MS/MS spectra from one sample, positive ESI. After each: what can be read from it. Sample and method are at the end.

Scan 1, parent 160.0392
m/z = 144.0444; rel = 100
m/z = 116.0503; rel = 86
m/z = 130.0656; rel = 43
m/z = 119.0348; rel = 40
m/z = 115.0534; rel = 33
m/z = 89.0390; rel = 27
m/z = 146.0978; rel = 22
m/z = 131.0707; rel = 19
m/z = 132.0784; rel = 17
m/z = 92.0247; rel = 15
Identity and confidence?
Best ion formula, uncertain: C9H6NO2+. RT = 2.0 min CE 15.

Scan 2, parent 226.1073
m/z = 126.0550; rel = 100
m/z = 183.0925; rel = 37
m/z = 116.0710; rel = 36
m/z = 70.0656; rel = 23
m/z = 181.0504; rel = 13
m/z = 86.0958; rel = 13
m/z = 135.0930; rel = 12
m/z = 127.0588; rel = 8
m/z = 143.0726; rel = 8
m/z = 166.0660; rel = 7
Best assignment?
Best ion formula, uncertain: C11H16NO4+. RT = 2.0 min CE 15.
Peak formulas, by exact mass: 181.0504 = C9H9O4+; 126.0550 = C6H8NO2+; 116.0710 = C5H10NO2+; 86.0958 = C5H12N+; 70.0656 = C4H8N+

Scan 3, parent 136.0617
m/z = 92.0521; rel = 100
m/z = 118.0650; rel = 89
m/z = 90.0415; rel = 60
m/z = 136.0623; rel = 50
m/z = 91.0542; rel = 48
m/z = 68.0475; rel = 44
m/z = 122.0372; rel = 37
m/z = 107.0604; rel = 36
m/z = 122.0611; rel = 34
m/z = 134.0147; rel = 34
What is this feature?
Best ion formula, uncertain: C5H6N5+. A better scan would help confirm this. Much of the strong signal is not assigned to this ion. RT = 2.0 min CE 15.

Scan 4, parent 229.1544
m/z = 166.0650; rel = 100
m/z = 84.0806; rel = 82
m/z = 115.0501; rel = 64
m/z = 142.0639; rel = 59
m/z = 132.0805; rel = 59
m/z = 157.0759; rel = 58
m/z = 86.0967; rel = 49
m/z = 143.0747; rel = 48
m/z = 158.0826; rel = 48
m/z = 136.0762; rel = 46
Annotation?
Small ions: 86.0967 C5H12N+, 84.0806 C5H10N+. Often a marker: 86.0967 (leucine or isoleucine immonium), 84.0806 (lysine or pipecolate immonium); isomers are possible. No formula scored well. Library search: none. RT = 2.1 min CE 15.

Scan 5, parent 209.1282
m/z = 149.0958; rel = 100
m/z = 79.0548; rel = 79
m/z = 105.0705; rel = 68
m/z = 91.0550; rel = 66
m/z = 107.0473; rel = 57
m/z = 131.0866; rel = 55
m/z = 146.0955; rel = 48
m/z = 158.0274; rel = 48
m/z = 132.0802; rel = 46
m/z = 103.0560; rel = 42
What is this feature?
Best ion formula, uncertain: C11H17N2O2+. A better scan would help confirm this. RT = 2.2 min CE 15.
Peak formulas, by exact mass: 149.0958 = C10H13O+; 146.0955 = C10H12N+; 132.0802 = C9H10N+; 131.0866 = C10H11+; 105.0705 = C8H9+; 91.0550 = C7H7+; 79.0548 = C6H7+

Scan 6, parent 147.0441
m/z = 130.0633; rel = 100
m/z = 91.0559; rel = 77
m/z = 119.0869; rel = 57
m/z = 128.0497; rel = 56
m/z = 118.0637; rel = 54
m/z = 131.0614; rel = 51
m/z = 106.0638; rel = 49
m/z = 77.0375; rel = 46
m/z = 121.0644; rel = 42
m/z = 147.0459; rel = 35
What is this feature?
No formula scored well. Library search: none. RT = 2.2 min CE 15.

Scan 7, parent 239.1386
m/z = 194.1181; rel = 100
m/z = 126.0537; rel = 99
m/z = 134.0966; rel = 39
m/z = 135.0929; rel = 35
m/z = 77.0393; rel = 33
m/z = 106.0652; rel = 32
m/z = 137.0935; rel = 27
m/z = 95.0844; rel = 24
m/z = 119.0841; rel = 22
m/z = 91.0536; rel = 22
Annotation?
Ion C12H19N2O3+, likely [M+H]+ of C12H18N2O3; structure open. A better scan would help confirm this. RT = 2.3 min CE 15.
Possible structures for C12H18N2O3 [M+H]+ (probability): 19% CC(=O)NC(CCCCn1cccc1)C(=O)O (in silico); 81% none of these
Peak formulas, by exact mass: 194.1181 = C11H16NO2+; 137.0935 = C4H13N2O3+; 135.0929 = C8H11N2+; 134.0966 = C9H12N+; 126.0537 = C6H8NO2+; 119.0841 = C9H11+; 106.0652 = C7H8N+; 95.0844 = C7H11+; 91.0536 = C7H7+; 77.0393 = C6H5+

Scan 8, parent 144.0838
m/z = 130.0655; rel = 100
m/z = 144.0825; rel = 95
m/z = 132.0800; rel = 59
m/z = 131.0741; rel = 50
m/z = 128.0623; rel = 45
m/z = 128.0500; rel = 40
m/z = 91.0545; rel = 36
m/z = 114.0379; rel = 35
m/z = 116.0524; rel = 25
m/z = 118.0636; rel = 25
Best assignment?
Precursor loses C2H4 to 116.0524. No formula scored well. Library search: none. RT = 2.3 min CE 15.

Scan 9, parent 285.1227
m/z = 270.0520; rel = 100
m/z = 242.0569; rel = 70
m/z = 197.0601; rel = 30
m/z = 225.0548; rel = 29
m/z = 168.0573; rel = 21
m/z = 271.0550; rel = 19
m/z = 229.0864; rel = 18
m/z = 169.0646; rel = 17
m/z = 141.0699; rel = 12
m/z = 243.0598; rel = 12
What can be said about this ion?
Best ion formula, uncertain: C16H17N2O3+. The call may need more than this one scan. The spectrum may be mixed. RT = 2.4 min CE 15.

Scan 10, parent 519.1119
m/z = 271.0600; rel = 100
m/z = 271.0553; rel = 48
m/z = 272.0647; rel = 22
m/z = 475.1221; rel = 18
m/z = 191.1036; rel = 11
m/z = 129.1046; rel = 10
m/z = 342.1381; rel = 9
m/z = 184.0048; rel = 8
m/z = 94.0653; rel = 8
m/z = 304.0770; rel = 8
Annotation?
[M+H]+ of C24H22O13; probably O=C(O)CC(=O)OCC1OC(Oc2cc(O)c3c(=O)cc(-c4ccc(O)cc4)oc3c2)C(O)C(O)C1O or a near isomer. A better scan would help confirm this. RT = 2.4 min CE 15.
Peak formulas, by exact mass: 475.1221 = C23H23O11+; 271.0600 = C15H11O5+

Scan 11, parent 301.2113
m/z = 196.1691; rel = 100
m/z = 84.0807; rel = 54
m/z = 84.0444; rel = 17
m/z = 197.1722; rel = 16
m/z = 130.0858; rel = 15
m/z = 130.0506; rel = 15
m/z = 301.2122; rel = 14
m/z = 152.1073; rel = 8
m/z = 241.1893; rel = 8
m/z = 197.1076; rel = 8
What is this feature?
Ion C15H29N2O4+, likely [M+H]+ of C15H28N2O4; structure open. A better scan would help confirm this. RT = 2.5 min CE 15.
Possible structures for C15H28N2O4 [M+H]+ (probability): 15% CCCCCCC(=O)NCCCCC(NC(C)=O)C(=O)O (in silico); 85% none of these
Peak formulas, by exact mass: 301.2122 = precursor; 241.1893 = C13H25N2O2+; 196.1691 = C12H22NO+; 152.1073 = C9H14NO+; 130.0858 = C6H12NO2+; 130.0506 = C5H8NO3+; 84.0807 = C5H10N+; 84.0444 = C4H6NO+

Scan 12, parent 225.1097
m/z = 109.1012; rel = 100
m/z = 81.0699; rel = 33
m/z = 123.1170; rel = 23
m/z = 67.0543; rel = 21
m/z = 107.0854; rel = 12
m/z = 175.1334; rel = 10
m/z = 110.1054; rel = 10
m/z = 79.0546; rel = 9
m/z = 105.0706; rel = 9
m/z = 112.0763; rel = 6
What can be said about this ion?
Best ion formula, uncertain: C10H18NaO4+. The call may need more than this one scan. RT = 2.5 min CE 15.
Peak formulas, by exact mass: 123.1170 = C9H15+; 109.1012 = C8H13+; 107.0854 = C8H11+; 105.0706 = C8H9+; 81.0699 = C6H9+; 79.0546 = C6H7+; 67.0543 = C5H7+

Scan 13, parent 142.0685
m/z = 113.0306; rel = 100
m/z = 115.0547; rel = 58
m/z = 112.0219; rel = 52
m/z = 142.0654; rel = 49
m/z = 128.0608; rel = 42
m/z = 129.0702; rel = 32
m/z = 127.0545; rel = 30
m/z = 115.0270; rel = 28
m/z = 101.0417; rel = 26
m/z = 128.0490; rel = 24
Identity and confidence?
Best ion formula, uncertain: C7H12NS+. RT = 2.6 min CE 15.

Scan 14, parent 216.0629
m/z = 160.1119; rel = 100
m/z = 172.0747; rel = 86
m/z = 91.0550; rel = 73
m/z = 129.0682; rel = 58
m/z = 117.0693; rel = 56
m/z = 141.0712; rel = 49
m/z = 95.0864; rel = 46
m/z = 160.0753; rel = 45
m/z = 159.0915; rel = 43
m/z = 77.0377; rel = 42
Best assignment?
Small ions: 91.0550 C7H7+. Often a marker: 91.0550 (benzyl or tropylium); isomers are possible. No formula scored well. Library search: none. RT = 2.6 min CE 15.

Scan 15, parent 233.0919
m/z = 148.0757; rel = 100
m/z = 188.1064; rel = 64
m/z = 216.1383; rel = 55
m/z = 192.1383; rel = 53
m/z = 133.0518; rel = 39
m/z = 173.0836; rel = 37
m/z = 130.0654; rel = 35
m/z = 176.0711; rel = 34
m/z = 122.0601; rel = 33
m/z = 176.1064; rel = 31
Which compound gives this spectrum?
Small ions: 130.0654 C9H8N+. Often a marker: 130.0654 (indole methylene); isomers are possible. No formula scored well. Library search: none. RT = 2.7 min CE 15.

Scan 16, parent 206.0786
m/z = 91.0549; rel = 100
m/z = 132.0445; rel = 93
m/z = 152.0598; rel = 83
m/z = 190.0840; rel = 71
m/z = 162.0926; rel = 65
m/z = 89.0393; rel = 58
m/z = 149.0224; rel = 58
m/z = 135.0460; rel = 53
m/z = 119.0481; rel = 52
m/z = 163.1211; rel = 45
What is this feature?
Small ions: 91.0549 C7H7+. Often a marker: 91.0549 (benzyl or tropylium); isomers are possible. No formula scored well. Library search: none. RT = 2.8 min CE 15.

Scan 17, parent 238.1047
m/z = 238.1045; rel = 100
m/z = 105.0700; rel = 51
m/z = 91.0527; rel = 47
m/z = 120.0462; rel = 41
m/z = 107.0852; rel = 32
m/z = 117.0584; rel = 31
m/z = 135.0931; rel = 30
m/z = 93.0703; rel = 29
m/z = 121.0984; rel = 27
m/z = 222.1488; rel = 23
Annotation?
Small ions: 93.0703 C7H9+. No formula scored well. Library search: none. RT = 2.8 min CE 15.

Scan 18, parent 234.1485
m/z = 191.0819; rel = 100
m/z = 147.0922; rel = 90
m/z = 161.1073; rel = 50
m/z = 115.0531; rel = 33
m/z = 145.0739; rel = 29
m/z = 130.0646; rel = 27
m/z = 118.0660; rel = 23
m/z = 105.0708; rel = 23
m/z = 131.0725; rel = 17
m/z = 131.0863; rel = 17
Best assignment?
Best ion formula, uncertain: C14H20NO2+. Much of the strong signal is not assigned to this ion. RT = 2.8 min CE 15.

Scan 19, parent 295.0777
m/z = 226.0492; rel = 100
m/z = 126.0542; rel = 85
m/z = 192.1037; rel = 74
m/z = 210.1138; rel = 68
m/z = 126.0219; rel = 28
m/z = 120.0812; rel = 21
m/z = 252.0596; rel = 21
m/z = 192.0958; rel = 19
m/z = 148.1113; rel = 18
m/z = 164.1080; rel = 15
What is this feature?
Small ions: 120.0812 C8H10N+. Often a marker: 120.0812 (phenylalanine immonium); isomers are possible. No formula scored well. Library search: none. RT = 2.9 min CE 15.

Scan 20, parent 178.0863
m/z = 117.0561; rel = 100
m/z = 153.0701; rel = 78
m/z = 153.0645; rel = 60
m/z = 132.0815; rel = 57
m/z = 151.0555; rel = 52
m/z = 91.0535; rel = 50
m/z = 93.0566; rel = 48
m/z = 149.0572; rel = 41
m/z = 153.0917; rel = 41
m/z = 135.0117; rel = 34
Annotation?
Best ion formula, uncertain: C10H12NO2+. Much of the strong signal is not assigned to this ion. RT = 2.9 min CE 15.

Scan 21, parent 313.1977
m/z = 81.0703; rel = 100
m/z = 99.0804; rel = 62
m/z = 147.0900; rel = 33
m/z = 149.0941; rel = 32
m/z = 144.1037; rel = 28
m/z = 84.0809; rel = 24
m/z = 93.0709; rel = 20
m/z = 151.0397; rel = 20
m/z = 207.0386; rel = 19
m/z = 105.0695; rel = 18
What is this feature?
Small ions: 93.0709 C7H9+, 84.0809 C5H10N+, 81.0703 C6H9+. Often a marker: 84.0809 (lysine or pipecolate immonium); isomers are possible. No formula scored well. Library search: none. RT = 2.9 min CE 15.

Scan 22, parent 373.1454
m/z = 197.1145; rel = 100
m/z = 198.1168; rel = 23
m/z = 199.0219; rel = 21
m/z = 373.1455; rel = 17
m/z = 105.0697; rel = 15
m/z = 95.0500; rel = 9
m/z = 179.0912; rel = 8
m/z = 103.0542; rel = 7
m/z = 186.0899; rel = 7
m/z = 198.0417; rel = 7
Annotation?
Precursor loses C6H8O6 to 197.1145. No formula scored well. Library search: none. RT = 3.0 min CE 15.

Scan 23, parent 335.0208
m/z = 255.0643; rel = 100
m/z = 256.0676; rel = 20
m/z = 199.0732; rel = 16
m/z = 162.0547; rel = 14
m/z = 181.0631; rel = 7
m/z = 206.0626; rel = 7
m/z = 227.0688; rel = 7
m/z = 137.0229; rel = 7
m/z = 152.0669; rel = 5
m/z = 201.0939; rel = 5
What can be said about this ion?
Ion C15H11O7S+, likely [M+H]+ of C15H10O7S; structure open. A better scan would help confirm this. RT = 3.1 min CE 15.
Possible structures for C15H10O7S [M+H]+ (probability): 17% [3-(4-hydroxyphenyl)-4-oxochromen-7-yl] hydrogen sulfate, O=c1c(-c2ccc(O)cc2)coc2cc(OS(=O)(=O)O)ccc12; 11% Daidzein 4'-sulfate, O=c1c(-c2ccc(OS(=O)(=O)O)cc2)coc2cc(O)ccc12; 72% none of these
Peak formulas, by exact mass: 255.0643 = C15H11O4+; 227.0688 = C14H11O3+; 137.0229 = C7H5O3+

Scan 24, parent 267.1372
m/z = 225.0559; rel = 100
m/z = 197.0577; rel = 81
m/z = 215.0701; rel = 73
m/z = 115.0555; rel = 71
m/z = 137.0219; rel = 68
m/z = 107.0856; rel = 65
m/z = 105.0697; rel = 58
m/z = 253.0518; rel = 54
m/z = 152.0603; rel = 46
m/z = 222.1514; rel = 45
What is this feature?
Best ion formula, uncertain: C18H19O2+. A better scan would help confirm this. Much of the strong signal is not assigned to this ion. RT = 3.1 min CE 15.

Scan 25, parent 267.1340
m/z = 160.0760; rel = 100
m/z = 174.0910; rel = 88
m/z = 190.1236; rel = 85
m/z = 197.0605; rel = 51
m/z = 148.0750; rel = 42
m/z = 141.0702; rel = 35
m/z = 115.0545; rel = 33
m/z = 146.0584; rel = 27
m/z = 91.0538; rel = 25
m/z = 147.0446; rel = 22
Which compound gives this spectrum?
Small ions: 141.0702 C11H9+, 115.0545 C9H7+. Tentative formulas, best first: C13H19N2O4+ (score 0.49, explains 75%). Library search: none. RT = 3.2 min CE 15.

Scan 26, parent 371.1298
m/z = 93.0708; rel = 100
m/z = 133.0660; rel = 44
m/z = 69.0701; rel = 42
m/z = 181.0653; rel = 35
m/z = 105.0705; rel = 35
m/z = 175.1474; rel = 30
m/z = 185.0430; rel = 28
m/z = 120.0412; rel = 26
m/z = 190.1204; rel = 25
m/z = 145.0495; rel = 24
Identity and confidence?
Small ions: 105.0705 C8H9+, 93.0708 C7H9+, 69.0701 C5H9+. No formula scored well. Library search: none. RT = 3.3 min CE 15.

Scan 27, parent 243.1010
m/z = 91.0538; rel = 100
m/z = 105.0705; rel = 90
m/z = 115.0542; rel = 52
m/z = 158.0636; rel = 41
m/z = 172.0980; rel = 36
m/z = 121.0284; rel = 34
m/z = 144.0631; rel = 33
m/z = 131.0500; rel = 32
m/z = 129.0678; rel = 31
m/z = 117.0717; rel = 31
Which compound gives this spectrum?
Best ion formula, uncertain: C15H15O3+. Much of the strong signal is not assigned to this ion. RT = 3.3 min CE 15.

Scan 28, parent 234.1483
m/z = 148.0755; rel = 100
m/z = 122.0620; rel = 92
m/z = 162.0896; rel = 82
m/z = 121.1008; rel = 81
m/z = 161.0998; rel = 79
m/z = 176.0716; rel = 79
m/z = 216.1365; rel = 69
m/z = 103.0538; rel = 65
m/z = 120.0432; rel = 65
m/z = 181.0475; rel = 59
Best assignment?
Best ion formula, uncertain: C14H20NO2+. Much of the strong signal is not assigned to this ion. RT = 3.4 min CE 15.

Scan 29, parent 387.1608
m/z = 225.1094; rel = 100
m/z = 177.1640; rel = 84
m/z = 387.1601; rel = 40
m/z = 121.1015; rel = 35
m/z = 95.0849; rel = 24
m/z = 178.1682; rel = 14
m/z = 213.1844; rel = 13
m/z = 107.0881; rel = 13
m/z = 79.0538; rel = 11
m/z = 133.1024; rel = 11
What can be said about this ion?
Precursor loses C6H10O5 to 225.1094. Small ions: 121.1015 C9H13+. No formula scored well. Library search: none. RT = 3.4 min CE 15.

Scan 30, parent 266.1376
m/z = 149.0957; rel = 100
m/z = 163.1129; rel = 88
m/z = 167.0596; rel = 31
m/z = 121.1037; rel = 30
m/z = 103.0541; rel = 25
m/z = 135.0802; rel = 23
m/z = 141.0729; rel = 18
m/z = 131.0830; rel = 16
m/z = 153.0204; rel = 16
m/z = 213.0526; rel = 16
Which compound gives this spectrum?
Best ion formula, uncertain: C14H20NO4+. RT = 3.5 min CE 15.
Peak formulas, by exact mass: 163.1129 = C11H15O+; 149.0957 = C10H13O+; 135.0802 = C9H11O+; 103.0541 = C8H7+

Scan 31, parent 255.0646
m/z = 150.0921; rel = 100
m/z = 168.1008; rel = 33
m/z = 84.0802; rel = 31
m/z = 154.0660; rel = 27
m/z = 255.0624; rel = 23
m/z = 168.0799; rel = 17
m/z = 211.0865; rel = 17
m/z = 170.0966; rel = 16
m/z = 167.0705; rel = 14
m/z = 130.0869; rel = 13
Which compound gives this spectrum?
Small ions: 84.0802 C5H10N+. Often a marker: 84.0802 (lysine or pipecolate immonium); isomers are possible. No formula scored well. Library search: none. RT = 3.6 min CE 15.

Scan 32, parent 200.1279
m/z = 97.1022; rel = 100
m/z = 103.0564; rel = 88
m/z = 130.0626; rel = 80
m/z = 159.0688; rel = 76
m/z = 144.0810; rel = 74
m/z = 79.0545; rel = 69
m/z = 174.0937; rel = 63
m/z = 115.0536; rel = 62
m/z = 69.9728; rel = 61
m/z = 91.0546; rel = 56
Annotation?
Best ion formula, uncertain: C10H18NO3+. Much of the strong signal is not assigned to this ion. RT = 3.6 min CE 15.

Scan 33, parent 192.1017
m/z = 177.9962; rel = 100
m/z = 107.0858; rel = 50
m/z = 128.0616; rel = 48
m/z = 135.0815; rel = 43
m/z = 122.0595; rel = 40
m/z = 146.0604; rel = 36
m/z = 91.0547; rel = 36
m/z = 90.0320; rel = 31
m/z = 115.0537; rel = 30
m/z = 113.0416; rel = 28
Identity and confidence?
Best ion formula, uncertain: C11H14NO2+. Much of the strong signal is not assigned to this ion. RT = 3.6 min CE 15.

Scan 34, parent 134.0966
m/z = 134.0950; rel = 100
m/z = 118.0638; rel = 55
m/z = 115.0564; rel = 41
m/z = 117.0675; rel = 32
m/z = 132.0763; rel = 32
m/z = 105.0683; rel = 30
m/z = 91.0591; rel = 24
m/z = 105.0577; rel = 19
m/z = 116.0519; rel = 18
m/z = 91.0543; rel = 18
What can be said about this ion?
Ion C9H12N+, likely [M+H]+ of C9H11N; structure open. RT = 3.8 min CE 15.

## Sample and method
Mass spectrometer: Waters SYNAPT G2-S
